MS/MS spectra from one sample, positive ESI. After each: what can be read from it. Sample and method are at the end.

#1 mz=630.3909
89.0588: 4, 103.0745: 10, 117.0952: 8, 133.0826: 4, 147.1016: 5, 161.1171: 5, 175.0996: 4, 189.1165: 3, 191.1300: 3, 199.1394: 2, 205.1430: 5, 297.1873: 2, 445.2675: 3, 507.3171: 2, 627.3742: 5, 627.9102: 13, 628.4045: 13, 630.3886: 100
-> Fragments with one fitting formula: 89.0588 C4H9O2+. Often a marker: 89.0588 (polyethylene glycol unit); isomers are possible. No confident formula. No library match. Elutes at 317 s.

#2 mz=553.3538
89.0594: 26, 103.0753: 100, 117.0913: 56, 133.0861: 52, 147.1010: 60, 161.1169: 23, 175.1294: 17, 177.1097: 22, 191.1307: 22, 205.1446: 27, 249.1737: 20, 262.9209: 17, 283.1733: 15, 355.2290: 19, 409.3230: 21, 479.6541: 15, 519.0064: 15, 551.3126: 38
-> Fragments with one fitting formula: 89.0594 C4H9O2+. Often a marker: 89.0594 (polyethylene glycol unit); isomers are possible. No confident formula. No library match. Elutes at 318 s.

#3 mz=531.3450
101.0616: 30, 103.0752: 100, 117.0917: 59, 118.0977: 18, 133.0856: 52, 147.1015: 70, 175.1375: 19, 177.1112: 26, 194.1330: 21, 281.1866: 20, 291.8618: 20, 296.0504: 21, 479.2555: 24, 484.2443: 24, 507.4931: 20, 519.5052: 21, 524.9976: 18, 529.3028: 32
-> Fragments with one fitting formula: 101.0616 C5H9O2+. No confident formula. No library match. Elutes at 320 s.

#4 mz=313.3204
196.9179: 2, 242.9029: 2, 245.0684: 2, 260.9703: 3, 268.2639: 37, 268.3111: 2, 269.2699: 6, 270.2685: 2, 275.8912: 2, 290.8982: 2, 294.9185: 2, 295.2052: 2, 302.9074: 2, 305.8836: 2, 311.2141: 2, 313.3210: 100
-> Tentative composition C19H41N2O+. A better scan would help confirm this. Elutes at 320 s.
Candidates for C19H40N2O [M+H]+, with the chance of each: 12% N-[3-(dimethylamino)propyl]tetradecanamide, CCCCCCCCCCCCCC(=O)NCCCN(C)C | 6% N-[2-(dimethylamino)ethyl]pentadecanamide, CCCCCCCCCCCCCCC(=O)NCCN(C)C | 82% not listed
Peaks: 268.2639 = C17H34NO+ (loss of C2H7N) | 313.3210 = C19H41N2O+ (precursor)

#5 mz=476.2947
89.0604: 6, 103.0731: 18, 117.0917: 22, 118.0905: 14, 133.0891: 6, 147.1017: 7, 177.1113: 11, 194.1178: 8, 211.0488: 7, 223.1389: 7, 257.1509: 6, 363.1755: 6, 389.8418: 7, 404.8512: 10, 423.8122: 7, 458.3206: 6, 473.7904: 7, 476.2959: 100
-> Fragments with one fitting formula: 89.0604 C4H9O2+. Often a marker: 89.0604 (polyethylene glycol unit); isomers are possible. No confident formula. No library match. Elutes at 322 s.

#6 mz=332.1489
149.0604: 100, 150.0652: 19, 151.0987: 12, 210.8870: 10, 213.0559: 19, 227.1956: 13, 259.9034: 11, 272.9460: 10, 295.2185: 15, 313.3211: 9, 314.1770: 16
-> Tentative composition C18H22NO5+. Elutes at 325 s.
Peaks: 149.0604 = C9H9O2+ | 213.0559 = C13H9O3+

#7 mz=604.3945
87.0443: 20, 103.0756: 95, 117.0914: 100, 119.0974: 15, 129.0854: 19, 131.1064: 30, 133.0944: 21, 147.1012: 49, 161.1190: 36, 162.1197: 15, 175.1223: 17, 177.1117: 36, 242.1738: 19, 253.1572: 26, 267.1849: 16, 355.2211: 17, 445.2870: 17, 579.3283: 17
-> Fragments with one fitting formula: 87.0443 C4H7O2+. No confident formula. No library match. Elutes at 330 s.

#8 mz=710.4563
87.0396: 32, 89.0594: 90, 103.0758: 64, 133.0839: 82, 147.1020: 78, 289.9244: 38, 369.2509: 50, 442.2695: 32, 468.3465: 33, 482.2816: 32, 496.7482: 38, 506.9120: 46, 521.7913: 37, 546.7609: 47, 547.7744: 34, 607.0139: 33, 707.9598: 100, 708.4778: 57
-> Tentative composition C31H68NO16+. Elutes at 337 s.

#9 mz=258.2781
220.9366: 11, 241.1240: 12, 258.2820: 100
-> Tentative composition C16H36NO+. A better scan would help confirm this. Elutes at 340 s.

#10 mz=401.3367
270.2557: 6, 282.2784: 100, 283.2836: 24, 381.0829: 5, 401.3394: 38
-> Likely formula C22H44N2O4 ([M+H]+, ion C22H45N2O4+). A better scan would help confirm this. Elutes at 343 s.
Candidates for C22H44N2O4 [M+H]+, with the chance of each: 42% CCCCCCCCCCCCCCCC(=O)NCCN(CCO)CC(=O)O | 58% not listed
Peaks: 282.2784 = C18H36NO+ | 401.3394 = C22H45N2O4+ (precursor)

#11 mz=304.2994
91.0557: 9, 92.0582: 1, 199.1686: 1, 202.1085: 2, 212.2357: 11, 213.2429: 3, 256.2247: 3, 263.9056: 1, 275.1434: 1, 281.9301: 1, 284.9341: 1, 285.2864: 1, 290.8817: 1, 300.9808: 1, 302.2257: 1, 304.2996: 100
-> The ion is C21H38N+. A better scan would help confirm this. Elutes at 344 s.
Peaks: 91.0557 = C7H7+ | 212.2357 = C14H30N+ (loss of C7H8) | 304.2996 = C21H38N+ (precursor)

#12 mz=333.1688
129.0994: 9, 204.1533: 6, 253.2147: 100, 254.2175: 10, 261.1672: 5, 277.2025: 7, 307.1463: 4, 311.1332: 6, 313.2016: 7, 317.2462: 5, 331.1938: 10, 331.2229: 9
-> [M+Na]+ of C14H30O5S; a weak lead is C12-ae1s (tentative), CCCCCCCCCCCCOCCOS(=O)(=O)O or something close to it. A better scan would help confirm this. Elutes at 348 s.
Candidates for C14H30O5S [M+Na]+, with the chance of each: 57% C12-ae1s (tentative), CCCCCCCCCCCCOCCOS(=O)(=O)O | 6% 2-hydroxytetradecyl hydrogen sulfate, CCCCCCCCCCCCC(O)COS(=O)(=O)O | 37% not listed
Peaks: 253.2147 = C14H30NaO2+ (loss of SO3) | 261.1672 = C13H25O5+ (loss of CH5NaS) | 277.2025 = C14H29O5+ (loss of HNaS)

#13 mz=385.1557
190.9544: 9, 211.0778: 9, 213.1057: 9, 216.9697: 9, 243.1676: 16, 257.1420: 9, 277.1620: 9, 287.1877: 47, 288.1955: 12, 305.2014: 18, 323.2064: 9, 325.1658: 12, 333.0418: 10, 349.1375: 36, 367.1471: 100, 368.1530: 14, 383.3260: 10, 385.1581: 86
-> Mass differences fit H2O to 367.1471, 2 H2O to 349.1375, SO3 to 305.2014. No confident formula. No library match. Elutes at 350 s.

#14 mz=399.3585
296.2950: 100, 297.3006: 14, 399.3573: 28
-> Likely pendecamaine, CCCCCCCCCCCCCCCC(=O)NCCC[N+](C)(C)CC(=O)[O-] or a close isomer (C23H46N2O3, [M+H]+). Class: Carboxylic acids and derivatives. Elutes at 352 s.
Candidates for C23H46N2O3 [M+H]+, with the chance of each: 80% pendecamaine, CCCCCCCCCCCCCCCC(=O)NCCC[N+](C)(C)CC(=O)[O-] | 20% not listed
Peaks: 296.2950 = C19H38NO+ | 399.3573 = C23H47N2O3+ (precursor)

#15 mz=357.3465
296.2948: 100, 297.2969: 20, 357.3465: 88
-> Likely formula C21H44N2O2 ([M+H]+, ion C21H45N2O2+). A better scan would help confirm this. Elutes at 353 s.
Candidates for C21H44N2O2 [M+H]+, with the chance of each: 39% 3-(hexadecanoylamino)-N,N-dimethylpropan-1-amine oxide, CCCCCCCCCCCCCCCC(=O)NCCC[N+](C)(C)[O-] | 61% not listed
Peaks: 296.2948 = C19H38NO+ (loss of C2H7NO) | 357.3465 = C21H45N2O2+ (precursor)

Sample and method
Source: Homo sapiens
Instrument: maXis
Preparation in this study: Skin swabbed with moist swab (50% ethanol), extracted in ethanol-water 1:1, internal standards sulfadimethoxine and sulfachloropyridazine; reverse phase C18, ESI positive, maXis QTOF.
Clinical group: healthy
Material: facial skin swab
Method: C18 reverse phase, ESI positive, maXis
Extract: ethanol-water 1:1
Study: Shiseido skin samples
